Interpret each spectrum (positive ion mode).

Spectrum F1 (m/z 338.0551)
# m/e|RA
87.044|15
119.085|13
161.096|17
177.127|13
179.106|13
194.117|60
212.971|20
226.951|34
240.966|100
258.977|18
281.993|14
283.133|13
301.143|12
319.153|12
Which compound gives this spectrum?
Likely inorganic or metal-containing ion. This scan alone may not settle the call. Eluted at 4.1 min.

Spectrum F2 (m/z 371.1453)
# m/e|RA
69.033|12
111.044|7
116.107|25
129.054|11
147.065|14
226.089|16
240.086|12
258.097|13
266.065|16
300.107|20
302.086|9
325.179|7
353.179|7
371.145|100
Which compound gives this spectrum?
Ion formula C19H24NaO6+; adduct and structure open. This scan alone may not settle the call. Eluted at 4.2 min.

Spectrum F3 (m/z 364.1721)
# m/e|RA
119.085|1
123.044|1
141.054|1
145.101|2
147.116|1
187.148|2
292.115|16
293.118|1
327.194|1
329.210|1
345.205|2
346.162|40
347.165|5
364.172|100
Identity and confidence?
Ion formula probably C17H27NNaO6+. Eluted at 4.1 min.
Assigned peaks: 187.148 C14H19+; 292.115 C13H19NNaO5+ loss of C4H8O; 346.162 C17H25NNaO5+ loss of H2O; 364.172 C17H27NNaO6+ (precursor)

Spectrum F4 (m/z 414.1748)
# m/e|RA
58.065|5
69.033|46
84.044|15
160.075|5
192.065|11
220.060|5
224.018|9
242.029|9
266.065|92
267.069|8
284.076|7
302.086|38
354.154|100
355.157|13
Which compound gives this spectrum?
C19H28NO9+; most likely C19H27NO9 as [M+H]+. No structure assigned. Eluted at 4.2 min.
Assigned peaks: 58.065 C3H8N+; 69.033 C4H5O+; 84.044 C4H6NO+; 160.075 C10H10NO+; 192.065 C10H10NO3+; 220.060 C11H10NO4+; 224.018 C9H6NO6+; 242.029 C9H8NO7+; 266.065 C12H12NO6+; 284.076 C12H14NO7+; 302.086 C12H16NO8+; 354.154 C17H24NO7+ loss of C2H4O2

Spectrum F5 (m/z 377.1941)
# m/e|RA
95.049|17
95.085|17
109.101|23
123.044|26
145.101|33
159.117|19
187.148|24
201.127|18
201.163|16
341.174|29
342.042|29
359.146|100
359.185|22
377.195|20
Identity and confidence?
C21H29O6+; most likely C21H28O6 as [M+H]+. No structure assigned. Eluted at 4.2 min.
Assigned peaks: 95.049 C6H7O+; 95.085 C7H11+; 109.101 C8H13+; 123.044 C7H7O2+; 145.101 C11H13+; 159.117 C12H15+; 187.148 C14H19+; 201.127 C14H17O+; 201.163 C15H21+; 341.174 C21H25O4+ loss of 2 H2O; 359.185 C21H27O5+ loss of H2O; 377.195 C21H29O6+ (precursor)

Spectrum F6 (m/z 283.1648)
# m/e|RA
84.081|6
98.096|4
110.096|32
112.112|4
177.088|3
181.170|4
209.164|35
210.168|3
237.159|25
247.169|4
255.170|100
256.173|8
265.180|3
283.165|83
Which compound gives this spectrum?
C14H23N2O4+; most likely C14H22N2O4 as [M+H]+. No structure assigned. Class: Carboxylic acids and derivatives. Eluted at 4.1 min.
Assigned peaks: 84.081 C5H10N+; 98.096 C6H12N+; 110.096 C7H12N+; 209.164 C12H21N2O+ loss of C2H2O3; 237.159 C13H21N2O2+ loss of CH2O2; 255.170 C13H23N2O3+ loss of CO; 283.165 C14H23N2O4+ (precursor)

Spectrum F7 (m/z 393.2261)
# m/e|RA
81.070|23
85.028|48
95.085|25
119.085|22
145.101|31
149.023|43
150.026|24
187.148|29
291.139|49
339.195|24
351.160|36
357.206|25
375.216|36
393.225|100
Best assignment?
C22H33O6+; most likely C22H32O6 as [M+H]+. No structure assigned. Eluted at 4.3 min.
Assigned peaks: 81.070 C6H9+; 85.028 C4H5O2+; 95.085 C7H11+; 119.085 C9H11+; 145.101 C11H13+; 149.023 C8H5O3+; 187.148 C14H19+; 339.195 C22H27O3+ loss of 3 H2O; 357.206 C22H29O4+ loss of 2 H2O; 375.216 C22H31O5+ loss of H2O; 393.225 C22H33O6+ (precursor)

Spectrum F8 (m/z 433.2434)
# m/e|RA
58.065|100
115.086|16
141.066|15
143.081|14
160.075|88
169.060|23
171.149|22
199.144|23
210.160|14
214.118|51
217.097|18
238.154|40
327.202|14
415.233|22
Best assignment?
Tentatively CC(C)CC1NC(=O)C(C)N(C)C(=O)CNC(=O)C(C(O)c2ccccc2)N(C)C1=O or a related isomer (C22H32N4O5, [M+H]+). Class: Carboxylic acids and derivatives. Eluted at 4.1 min.
Candidates for C22H32N4O5 [M+H]+, with the chance of each: 0.66 CC(C)CC1NC(=O)C(C)N(C)C(=O)CNC(=O)C(C(O)c2ccccc2)N(C)C1=O; 0.34 none of these
Assigned peaks: 58.065 C3H8N+; 115.086 C5H11N2O+; 141.066 C6H9N2O2+; 143.081 C6H11N2O2+; 160.075 C10H10NO+; 169.060 C7H9N2O3+; 171.149 C9H19N2O+; 199.144 C10H19N2O2+; 210.160 C11H20N3O+; 214.118 C9H16N3O3+; 217.097 C12H13N2O2+; 238.154 C12H20N3O2+; 327.202 C15H27N4O4+; 415.233 C22H31N4O4+ loss of H2O

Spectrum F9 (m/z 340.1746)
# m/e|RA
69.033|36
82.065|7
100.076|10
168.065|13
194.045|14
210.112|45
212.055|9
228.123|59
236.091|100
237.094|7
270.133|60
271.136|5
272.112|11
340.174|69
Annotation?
C17H26NO6+; most likely C17H25NO6 as [M+H]+. No structure assigned. Eluted at 4.2 min.
Assigned peaks: 69.033 C4H5O+; 82.065 C5H8N+; 100.076 C5H10NO+; 168.065 C8H10NO3+; 194.045 C9H8NO4+; 210.112 C11H16NO3+; 212.055 C9H10NO5+; 228.123 C11H18NO4+; 236.091 C12H14NO4+; 270.133 C13H20NO5+ loss of C4H6O; 272.112 C12H18NO6+ loss of C5H8; 340.174 C17H26NO6+ (precursor)

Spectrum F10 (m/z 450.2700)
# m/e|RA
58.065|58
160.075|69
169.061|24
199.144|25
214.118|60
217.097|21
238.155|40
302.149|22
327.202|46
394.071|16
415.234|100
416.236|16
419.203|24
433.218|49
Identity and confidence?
Tentatively CC(C)CC1NC(=O)C(C)N(C)C(=O)CNC(=O)C(C(O)c2ccccc2)N(C)C1=O or a related isomer (C22H32N4O5, [M+NH4]+). Class: Carboxylic acids and derivatives. Eluted at 4.2 min.
Candidates for C22H32N4O5 [M+NH4]+, with the chance of each: 0.35 CC(C)CC1NC(=O)C(C)N(C)C(=O)CNC(=O)C(C(O)c2ccccc2)N(C)C1=O; 0.65 none of these
Assigned peaks: 58.065 C3H8N+; 160.075 C10H10NO+; 169.061 C7H9N2O3+; 199.144 C10H19N2O2+; 214.118 C9H16N3O3+; 217.097 C12H13N2O2+; 238.155 C12H20N3O2+; 302.149 C16H20N3O3+; 327.202 C15H27N4O4+; 415.234 C22H31N4O4+ loss of H2O + NH3

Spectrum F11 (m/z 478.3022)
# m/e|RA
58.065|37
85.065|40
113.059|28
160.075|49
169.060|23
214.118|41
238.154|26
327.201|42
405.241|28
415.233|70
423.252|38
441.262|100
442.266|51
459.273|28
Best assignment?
Low-mass fragments fit 169.060 C7H9N2O3+, 113.059 C6H9O2+, 85.065 C5H9O+, 58.065 C3H8N+. Eluted at 4.2 min.

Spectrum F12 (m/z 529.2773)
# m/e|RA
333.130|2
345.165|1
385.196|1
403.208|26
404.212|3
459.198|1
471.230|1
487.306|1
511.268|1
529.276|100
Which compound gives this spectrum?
C28H42NaO8+; most likely C28H42O8 as [M+Na]+. No structure assigned. Eluted at 4.3 min.
Assigned peaks: 333.130 C16H22NaO6+; 403.208 C21H32NaO6+; 459.198 C23H32NaO8+ loss of C5H10; 529.276 C28H42NaO8+ (precursor)

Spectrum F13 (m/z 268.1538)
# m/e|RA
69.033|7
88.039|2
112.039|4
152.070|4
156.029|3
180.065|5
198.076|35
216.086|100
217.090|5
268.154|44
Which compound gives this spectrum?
Ion formula probably C14H22NO4+. Some main peaks are unassigned, so the spectrum may be mixed. Eluted at 4.3 min.

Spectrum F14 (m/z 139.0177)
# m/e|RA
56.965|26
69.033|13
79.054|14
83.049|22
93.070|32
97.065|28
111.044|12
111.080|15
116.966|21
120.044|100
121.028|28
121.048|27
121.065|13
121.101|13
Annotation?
Reads as calcium adduct ion (CaC4H7N2O+). This scan alone may not settle the call. Eluted at 4.2 min.

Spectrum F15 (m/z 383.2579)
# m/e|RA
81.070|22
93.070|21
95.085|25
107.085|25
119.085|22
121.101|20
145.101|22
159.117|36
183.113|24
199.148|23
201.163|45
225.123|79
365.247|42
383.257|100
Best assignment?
Precursor loses H2O to 365.247. Low-mass fragments fit 159.117 C12H15+, 145.101 C11H13+, 119.085 C9H11+, 107.085 C8H11+, 95.085 C7H11+, 93.070 C7H9+, 81.070 C6H9+. Eluted at 4.2 min.

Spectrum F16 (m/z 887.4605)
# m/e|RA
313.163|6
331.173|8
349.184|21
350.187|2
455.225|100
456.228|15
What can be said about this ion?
Tentatively CC(C)CC1NC(=O)C(C)N(C)C(=O)CNC(=O)C(C(O)c2ccccc2)N(C)C1=O or a related isomer (C22H32N4O5, [2M+Na]+). Another ion of the same compound would help confirm this. Eluted at 4.2 min.

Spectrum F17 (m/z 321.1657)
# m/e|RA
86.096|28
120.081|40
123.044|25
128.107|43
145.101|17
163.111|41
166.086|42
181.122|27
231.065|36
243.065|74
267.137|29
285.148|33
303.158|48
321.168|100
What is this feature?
Likely metal adduct ion. Eluted at 4.2 min.

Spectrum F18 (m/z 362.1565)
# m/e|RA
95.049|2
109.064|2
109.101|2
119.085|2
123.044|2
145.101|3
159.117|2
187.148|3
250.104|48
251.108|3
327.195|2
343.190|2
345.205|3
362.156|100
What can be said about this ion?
Ion formula probably C17H25NNaO6+. Eluted at 4.2 min.
Assigned peaks: 109.064 C7H9O+; 109.101 C8H13+; 123.044 C7H7O2+; 145.101 C11H13+; 159.117 C12H15+; 187.148 C14H19+; 250.104 C11H17NNaO4+; 362.156 C17H25NNaO6+ (precursor)

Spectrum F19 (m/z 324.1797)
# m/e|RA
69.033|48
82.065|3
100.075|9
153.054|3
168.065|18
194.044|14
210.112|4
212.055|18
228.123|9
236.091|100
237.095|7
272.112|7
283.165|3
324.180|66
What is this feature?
Ion formula probably C17H26NO5+. Eluted at 4.1 min.
Candidates, with the chance of each: 0.05 4-[6-(2-methylprop-2-enoyloxy)hexoxy]benzoic acid, C=C(C)C(=O)OCCCCCCOc1ccc(C(=O)O)cc1 as [M+NH4]+; 0.04 CCOC(C)(C)C(=O)Nc1ccc(OC(C)C)c(C(=O)OC)c1 as [M+H]+; 0.04 COC(=O)c1cc(NC(=O)C(C)(C)OC)ccc1OCC(C)C as [M+H]+; 0.87 none of these
Assigned peaks: 69.033 C4H5O+; 100.075 C5H10NO+; 168.065 C8H10NO3+; 194.044 C9H8NO4+; 210.112 C11H16NO3+; 212.055 C9H10NO5+; 228.123 C11H18NO4+ loss of C6H8O; 236.091 C12H14NO4+ loss of C5H12O; 324.180 C17H26NO5+ (precursor)

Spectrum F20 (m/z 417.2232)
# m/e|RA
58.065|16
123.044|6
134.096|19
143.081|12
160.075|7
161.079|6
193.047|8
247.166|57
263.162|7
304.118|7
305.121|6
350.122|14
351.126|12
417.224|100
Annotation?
Ion formula C22H34NaO6+; adduct and structure open. This scan alone may not settle the call. Eluted at 4.2 min.

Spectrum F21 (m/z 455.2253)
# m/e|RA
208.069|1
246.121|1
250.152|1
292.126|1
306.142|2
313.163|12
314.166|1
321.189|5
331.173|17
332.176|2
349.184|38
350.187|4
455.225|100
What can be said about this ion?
Tentatively CC(C)CC1NC(=O)C(C)N(C)C(=O)CNC(=O)C(C(O)c2ccccc2)N(C)C1=O or a related isomer (C22H32N4O5, [M+Na]+). Eluted at 4.1 min.
Candidates for C22H32N4O5 [M+Na]+, with the chance of each: 0.52 CC(C)CC1NC(=O)C(C)N(C)C(=O)CNC(=O)C(C(O)c2ccccc2)N(C)C1=O; 0.48 none of these
Assigned peaks: 306.142 C13H21N3NaO4+; 313.163 C15H22N4NaO2+; 321.189 C14H26N4NaO3+; 331.173 C15H24N4NaO3+; 349.184 C15H26N4NaO4+; 455.225 C22H32N4NaO5+ (precursor)

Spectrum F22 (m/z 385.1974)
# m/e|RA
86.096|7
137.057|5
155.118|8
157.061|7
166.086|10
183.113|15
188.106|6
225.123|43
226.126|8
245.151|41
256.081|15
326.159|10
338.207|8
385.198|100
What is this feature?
Low-mass fragments fit 157.061 C6H9N2O3+, 155.118 C8H15N2O+, 86.096 C5H12N+. Often a marker: 86.096 (leucine or isoleucine immonium); isomers are possible. Tentative formulas, best first: C19H25N6O3+ 0.15. Eluted at 4.2 min.

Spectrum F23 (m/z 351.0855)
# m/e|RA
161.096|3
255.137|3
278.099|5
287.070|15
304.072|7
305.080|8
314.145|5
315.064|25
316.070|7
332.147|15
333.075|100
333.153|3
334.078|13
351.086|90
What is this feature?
C20H15O6+; most likely C20H14O6 as [M+H]+. No structure assigned. Eluted at 4.2 min.
Candidates for C20H14O6 [M+H]+, with the chance of each: 0.10 Stemphyltoxin II, O=C1CCC2(O)c3c(ccc(O)c31)-c1ccc(O)c3c1C2C1OC1C3=O; 0.09 O=C1C=Cc2c3c4c(c(O)ccc4c4ccc(O)c1c24)C(O)C(O)C3O; 0.04 Alteichin, O=C1CC(O)C2c3c(ccc(O)c31)-c1ccc(O)c3c1C2(O)C=CC3=O; 0.77 none of these
Assigned peaks: 287.070 C19H11O3+ loss of CH2O2 + H2O; 305.080 C19H13O4+ loss of CH2O2; 315.064 C20H11O4+ loss of 2 H2O; 333.075 C20H13O5+ loss of H2O; 351.086 C20H15O6+ (precursor)

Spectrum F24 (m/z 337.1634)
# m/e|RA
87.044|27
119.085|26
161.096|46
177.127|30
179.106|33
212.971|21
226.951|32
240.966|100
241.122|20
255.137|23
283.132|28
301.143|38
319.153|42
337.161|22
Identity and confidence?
C18H25O6+; most likely C18H24O6 as [M+H]+. No structure assigned. Eluted at 4.1 min.
Candidates for C18H24O6 [M+H]+, with the chance of each: 0.05 Dihydrotetrodecamycin, CC1OC(=O)C2=C1OC1C(O)C3(O)CCCCC3C(C)(C2=O)C1C; 0.03 CC(CCC(=O)O)C1=CCC2(C)OC3=C(CC12)C(=O)C(O)CC3O (in silico); 0.92 none of these
Assigned peaks: 87.044 C4H7O2+; 119.085 C9H11+; 161.096 C11H13O+; 177.127 C12H17O+; 179.106 C11H15O2+; 241.122 C16H17O2+ loss of C2H8O4; 255.137 C17H19O2+ loss of CH6O4; 283.132 C18H19O3+ loss of 3 H2O; 301.143 C18H21O4+ loss of 2 H2O; 319.153 C18H23O5+ loss of H2O; 337.161 C18H25O6+ (precursor)

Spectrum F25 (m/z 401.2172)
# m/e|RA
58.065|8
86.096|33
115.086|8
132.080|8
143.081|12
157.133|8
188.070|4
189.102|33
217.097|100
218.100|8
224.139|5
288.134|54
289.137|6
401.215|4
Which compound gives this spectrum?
Tentatively CC(C)CC1NC(=O)C(C)NC(=O)CNC(=O)C(=Cc2ccccc2)N(C)C1=O or a related isomer (C21H28N4O4, [M+H]+). Class: Carboxylic acids and derivatives. Eluted at 4.3 min.
Candidates for C21H28N4O4 [M+H]+, with the chance of each: 0.22 CC(C)CC1NC(=O)C(C)NC(=O)CNC(=O)C(=Cc2ccccc2)N(C)C1=O; 0.03 CCC(C)C1NC(=O)C(C)NC(=O)CNC(=O)C(=Cc2ccccc2)N(C)C1=O (in silico); 0.75 none of these
Assigned peaks: 58.065 C3H8N+; 86.096 C5H12N+; 115.086 C5H11N2O+; 132.080 C9H10N+; 143.081 C6H11N2O2+; 157.133 C8H17N2O+; 189.102 C11H13N2O+; 217.097 C12H13N2O2+; 224.139 C11H18N3O2+; 288.134 C15H18N3O3+; 401.215 C21H29N4O4+ (precursor)

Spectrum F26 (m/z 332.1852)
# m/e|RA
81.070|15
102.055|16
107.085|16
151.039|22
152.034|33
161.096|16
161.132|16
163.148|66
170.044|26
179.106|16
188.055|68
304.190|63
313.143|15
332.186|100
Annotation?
Ion formula C19H26NO4+; adduct and structure open. Eluted at 4.2 min.
Assigned peaks: 81.070 C6H9+; 102.055 C4H8NO2+; 107.085 C8H11+; 151.039 C8H7O3+; 152.034 C7H6NO3+; 161.096 C11H13O+; 161.132 C12H17+; 163.148 C12H19+; 170.044 C7H8NO4+; 179.106 C11H15O2+; 304.190 C18H26NO3+ loss of CO; 332.186 C19H26NO4+ (precursor)

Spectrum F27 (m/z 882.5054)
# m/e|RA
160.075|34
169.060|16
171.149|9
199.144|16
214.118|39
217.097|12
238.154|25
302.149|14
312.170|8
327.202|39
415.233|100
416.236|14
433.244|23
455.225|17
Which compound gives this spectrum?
Tentatively CC(C)CC1NC(=O)C(C)N(C)C(=O)CNC(=O)C(C(O)c2ccccc2)N(C)C1=O or a related isomer (C22H32N4O5, [2M+NH4]+). Another ion of the same compound would help confirm this. Eluted at 4.2 min.
Assigned peaks: 160.075 C10H10NO+; 169.060 C7H9N2O3+; 171.149 C9H19N2O+; 199.144 C10H19N2O2+; 214.118 C9H16N3O3+; 217.097 C12H13N2O2+; 238.154 C12H20N3O2+; 302.149 C16H20N3O3+; 312.170 C18H22N3O2+; 327.202 C15H27N4O4+

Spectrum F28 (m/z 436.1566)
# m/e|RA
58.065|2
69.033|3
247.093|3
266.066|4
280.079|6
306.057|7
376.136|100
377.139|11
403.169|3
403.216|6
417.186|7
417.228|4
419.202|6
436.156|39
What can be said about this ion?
C19H27NNaO9+; most likely C19H27NO9 as [M+Na]+. No structure assigned. Another ion of the same compound would help confirm this. Eluted at 4.3 min.
Assigned peaks: 280.079 C11H15NNaO6+; 306.057 C12H13NNaO7+; 376.136 C17H23NNaO7+ loss of C2H4O2; 436.156 C19H27NNaO9+ (precursor)

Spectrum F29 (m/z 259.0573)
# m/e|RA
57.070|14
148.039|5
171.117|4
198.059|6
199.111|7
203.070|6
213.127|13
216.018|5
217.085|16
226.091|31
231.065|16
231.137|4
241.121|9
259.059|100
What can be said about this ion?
Low-mass fragments fit 57.070 C4H9+. Eluted at 4.1 min.

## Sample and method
Organism or sample type: Alternaria
Mass spectrometer: Q Exactive
Time: 3 weeks
Extract: ethyl acetate
Material: fungal culture extract
Method: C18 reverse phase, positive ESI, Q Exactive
Title: Chemical and Genetic Fungal Diversity
Repository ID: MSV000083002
